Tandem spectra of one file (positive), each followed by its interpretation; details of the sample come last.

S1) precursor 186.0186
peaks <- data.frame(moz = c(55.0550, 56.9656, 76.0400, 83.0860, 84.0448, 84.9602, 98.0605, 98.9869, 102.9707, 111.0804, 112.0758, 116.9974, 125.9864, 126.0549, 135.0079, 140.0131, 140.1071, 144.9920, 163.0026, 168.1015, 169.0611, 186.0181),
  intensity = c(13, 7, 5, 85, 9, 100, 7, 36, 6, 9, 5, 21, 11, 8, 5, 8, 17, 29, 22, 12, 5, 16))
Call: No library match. No formula scored well. RT = 445 s

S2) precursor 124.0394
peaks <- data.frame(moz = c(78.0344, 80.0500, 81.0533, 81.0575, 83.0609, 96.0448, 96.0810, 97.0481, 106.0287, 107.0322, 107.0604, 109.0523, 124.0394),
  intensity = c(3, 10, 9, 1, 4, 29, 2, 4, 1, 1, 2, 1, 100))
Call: Likely nicotinic acid, O=C(O)c1cccnc1 (C6H5NO2, [M+H]+). Estimated probability 0.87. RT = 445 s.
Possible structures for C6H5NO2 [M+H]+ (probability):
- nicotinic acid, O=C(O)c1cccnc1: 0.87
- something else: 0.13
Assigned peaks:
- m/z 78.0344 C5H4N+ (loss of CH2O2)
- m/z 80.0500 C5H6N+ (loss of CO2)
- m/z 96.0448 C5H6NO+ (loss of CO)
- m/z 106.0287 C6H4NO+ (loss of H2O)
- m/z 124.0394 C6H6NO2+ precursor

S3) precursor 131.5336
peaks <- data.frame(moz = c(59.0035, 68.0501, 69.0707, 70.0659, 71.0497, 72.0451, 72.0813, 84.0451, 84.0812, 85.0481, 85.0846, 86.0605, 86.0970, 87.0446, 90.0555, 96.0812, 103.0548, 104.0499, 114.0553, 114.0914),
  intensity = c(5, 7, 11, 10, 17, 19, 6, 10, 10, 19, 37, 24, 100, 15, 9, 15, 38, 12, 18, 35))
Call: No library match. No formula scored well. RT = 446 s

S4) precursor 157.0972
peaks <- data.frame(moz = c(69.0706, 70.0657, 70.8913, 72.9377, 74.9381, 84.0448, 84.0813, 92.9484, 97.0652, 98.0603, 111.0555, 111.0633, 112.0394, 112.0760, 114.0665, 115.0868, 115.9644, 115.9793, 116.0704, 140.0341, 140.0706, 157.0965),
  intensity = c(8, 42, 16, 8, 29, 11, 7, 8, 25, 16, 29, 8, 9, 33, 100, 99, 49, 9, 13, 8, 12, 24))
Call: C7H13N2O2+; most likely C7H12N2O2 as [M+H]+. No structure assigned. Estimated probability 0.81. RT = 446 s.
Assigned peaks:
- m/z 69.0706 C5H9+ (loss of C2H4N2O2)
- m/z 70.0657 C4H8N+ (loss of C3H5NO2)
- m/z 84.0448 C4H6NO+ (loss of C3H7NO)
- m/z 84.0813 C5H10N+ (loss of C2H3NO2)
- m/z 97.0652 C6H9O+ (loss of CH4N2O)
- m/z 98.0603 C5H8NO+ (loss of C2H5NO)
- m/z 111.0555 C5H7N2O+ (loss of C2H6O)
- m/z 112.0394 C5H6NO2+ (loss of C2H7N)
- m/z 112.0760 C6H10NO+ (loss of CH3NO)
- m/z 115.0868 C5H11N2O+ (loss of C2H2O)
- m/z 116.0704 C5H10NO2+ (loss of C2H3N)
- m/z 140.0706 C7H10NO2+ (loss of NH3)
- m/z 157.0965 C7H13N2O2+ precursor

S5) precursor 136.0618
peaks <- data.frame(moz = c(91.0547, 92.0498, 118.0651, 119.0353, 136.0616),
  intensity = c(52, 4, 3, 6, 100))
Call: Composition C5H6N5+; not identified further. RT = 446 s

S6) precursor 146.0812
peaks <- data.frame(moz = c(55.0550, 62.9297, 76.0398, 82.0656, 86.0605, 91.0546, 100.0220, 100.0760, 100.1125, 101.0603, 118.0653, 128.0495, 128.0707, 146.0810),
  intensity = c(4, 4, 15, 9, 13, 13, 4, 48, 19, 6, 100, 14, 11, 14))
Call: C6H12NO3+; most likely C6H11NO3 as [M+H]+. No structure assigned. RT = 447 s

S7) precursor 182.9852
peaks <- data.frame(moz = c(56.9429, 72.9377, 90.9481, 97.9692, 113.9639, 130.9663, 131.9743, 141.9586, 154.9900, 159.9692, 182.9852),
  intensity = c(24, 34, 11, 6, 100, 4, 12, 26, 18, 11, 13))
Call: Reads as inorganic or metal-containing ion. Estimated probability 0.80. RT = 447 s

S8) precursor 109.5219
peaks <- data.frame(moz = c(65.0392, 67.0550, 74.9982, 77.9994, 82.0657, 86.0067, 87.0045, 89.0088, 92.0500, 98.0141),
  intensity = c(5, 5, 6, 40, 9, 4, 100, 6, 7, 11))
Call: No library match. No formula scored well. RT = 449 s

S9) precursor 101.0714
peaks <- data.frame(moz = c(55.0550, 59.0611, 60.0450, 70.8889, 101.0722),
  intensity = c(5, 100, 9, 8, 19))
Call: C4H9N2O+; most likely C4H8N2O as [M+H]+. No structure assigned. Estimated probability 0.88. RT = 449 s.
Assigned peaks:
- m/z 59.0611 C2H7N2+ (loss of C2H2O)
- m/z 60.0450 C2H6NO+ (loss of C2H3N)
- m/z 101.0722 C4H9N2O+ precursor

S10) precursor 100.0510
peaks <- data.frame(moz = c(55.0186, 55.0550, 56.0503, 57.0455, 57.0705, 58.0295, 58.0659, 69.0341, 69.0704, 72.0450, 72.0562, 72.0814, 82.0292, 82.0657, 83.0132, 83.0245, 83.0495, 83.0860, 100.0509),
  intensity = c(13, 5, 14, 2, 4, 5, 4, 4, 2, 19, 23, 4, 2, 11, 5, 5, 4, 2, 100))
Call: Tentative composition C3H6N3O+. RT = 449 s

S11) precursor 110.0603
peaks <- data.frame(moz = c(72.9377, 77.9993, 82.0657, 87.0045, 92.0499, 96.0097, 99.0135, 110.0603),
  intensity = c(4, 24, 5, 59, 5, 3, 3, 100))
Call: Tentative composition C6H8NO+. May be an in-source fragment. RT = 450 s

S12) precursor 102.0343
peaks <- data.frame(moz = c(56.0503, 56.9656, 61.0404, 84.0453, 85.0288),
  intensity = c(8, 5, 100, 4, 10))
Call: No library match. No formula scored well. RT = 451 s

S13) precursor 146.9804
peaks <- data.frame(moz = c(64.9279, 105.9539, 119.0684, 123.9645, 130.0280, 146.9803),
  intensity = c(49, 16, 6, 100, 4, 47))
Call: Reads as inorganic or metal-containing ion. Estimated probability 0.80. RT = 453 s

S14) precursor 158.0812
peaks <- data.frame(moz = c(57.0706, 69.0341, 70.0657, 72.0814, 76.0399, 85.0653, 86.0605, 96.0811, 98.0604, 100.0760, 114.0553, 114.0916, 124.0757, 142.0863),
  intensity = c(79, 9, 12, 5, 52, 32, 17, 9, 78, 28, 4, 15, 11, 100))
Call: Composition C7H12NO3+; not identified further. Estimated probability 1.00. RT = 454 s.
Assigned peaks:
- m/z 57.0706 C4H9+ (loss of C3H3NO3)
- m/z 69.0341 C4H5O+ (loss of C3H7NO2)
- m/z 70.0657 C4H8N+ (loss of C3H4O3)
- m/z 72.0814 C4H10N+ (loss of C3H2O3)
- m/z 76.0399 C2H6NO2+ (loss of C5H6O)
- m/z 85.0653 C5H9O+ (loss of C2H3NO2)
- m/z 86.0605 C4H8NO+ (loss of C3H4O2)
- m/z 96.0811 C6H10N+ (loss of CH2O3)
- m/z 98.0604 C5H8NO+ (loss of C2H4O2)
- m/z 100.0760 C5H10NO+ (loss of C2H2O2)
- m/z 114.0553 C5H8NO2+ (loss of C2H4O)
- m/z 114.0916 C6H12NO+ (loss of CO2)

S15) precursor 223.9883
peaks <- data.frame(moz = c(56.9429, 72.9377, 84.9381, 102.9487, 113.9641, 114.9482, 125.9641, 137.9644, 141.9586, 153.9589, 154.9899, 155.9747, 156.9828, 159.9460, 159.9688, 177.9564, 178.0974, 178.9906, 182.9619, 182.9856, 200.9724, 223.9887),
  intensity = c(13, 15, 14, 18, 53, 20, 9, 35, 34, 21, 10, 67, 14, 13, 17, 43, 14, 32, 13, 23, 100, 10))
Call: Reads as inorganic or metal-containing ion. Estimated probability 0.80. RT = 454 s

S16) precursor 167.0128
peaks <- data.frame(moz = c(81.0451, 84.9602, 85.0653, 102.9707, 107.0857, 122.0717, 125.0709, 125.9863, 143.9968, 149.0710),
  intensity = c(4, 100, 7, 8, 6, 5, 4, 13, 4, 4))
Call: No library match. No formula scored well. RT = 455 s

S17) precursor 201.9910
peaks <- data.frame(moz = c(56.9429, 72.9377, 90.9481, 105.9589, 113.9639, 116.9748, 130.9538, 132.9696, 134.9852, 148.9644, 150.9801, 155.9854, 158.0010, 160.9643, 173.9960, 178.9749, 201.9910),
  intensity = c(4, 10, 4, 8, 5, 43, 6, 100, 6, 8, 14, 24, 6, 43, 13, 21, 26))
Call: Reads as inorganic or metal-containing ion. Estimated probability 0.80. RT = 455 s

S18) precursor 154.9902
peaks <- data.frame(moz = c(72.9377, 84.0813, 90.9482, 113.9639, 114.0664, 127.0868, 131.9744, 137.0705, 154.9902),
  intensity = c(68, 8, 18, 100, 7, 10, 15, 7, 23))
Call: Reads as inorganic or metal-containing ion. Estimated probability 0.80. RT = 456 s

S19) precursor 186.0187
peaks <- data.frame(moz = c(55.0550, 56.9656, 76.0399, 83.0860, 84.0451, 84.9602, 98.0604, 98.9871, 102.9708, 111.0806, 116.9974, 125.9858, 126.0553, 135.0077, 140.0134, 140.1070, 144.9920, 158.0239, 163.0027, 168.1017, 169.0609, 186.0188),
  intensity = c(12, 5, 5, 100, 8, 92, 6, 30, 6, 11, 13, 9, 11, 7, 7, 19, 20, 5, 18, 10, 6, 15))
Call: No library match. No formula scored well. Small ions: 76.0399 C2H6NO2+. RT = 457 s

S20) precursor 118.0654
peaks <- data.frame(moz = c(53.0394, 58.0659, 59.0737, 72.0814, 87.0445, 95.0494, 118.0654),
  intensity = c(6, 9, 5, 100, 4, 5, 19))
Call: Composition C8H8N+; not identified further. Much of the strong signal is not assigned to this ion. RT = 458 s

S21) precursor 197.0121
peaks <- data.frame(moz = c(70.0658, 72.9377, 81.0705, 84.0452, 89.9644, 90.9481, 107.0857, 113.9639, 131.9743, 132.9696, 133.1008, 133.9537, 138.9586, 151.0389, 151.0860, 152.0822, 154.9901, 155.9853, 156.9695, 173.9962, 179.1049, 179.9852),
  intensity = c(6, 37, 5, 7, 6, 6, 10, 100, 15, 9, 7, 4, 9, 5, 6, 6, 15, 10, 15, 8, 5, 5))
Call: Reads as inorganic or metal-containing ion. Estimated probability 0.80. RT = 459 s

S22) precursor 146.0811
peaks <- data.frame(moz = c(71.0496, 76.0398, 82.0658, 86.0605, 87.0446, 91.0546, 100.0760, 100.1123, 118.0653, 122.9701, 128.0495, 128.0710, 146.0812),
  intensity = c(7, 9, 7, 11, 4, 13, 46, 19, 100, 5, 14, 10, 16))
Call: C6H12NO3+; most likely C6H11NO3 as [M+H]+. No structure assigned. RT = 460 s

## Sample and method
Mass spectrometer: Q Exactive Plus
Study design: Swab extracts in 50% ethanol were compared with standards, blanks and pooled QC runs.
Run type: standard
Method: positive mode, Q Exactive Plus
Material: carnitine standard
Title: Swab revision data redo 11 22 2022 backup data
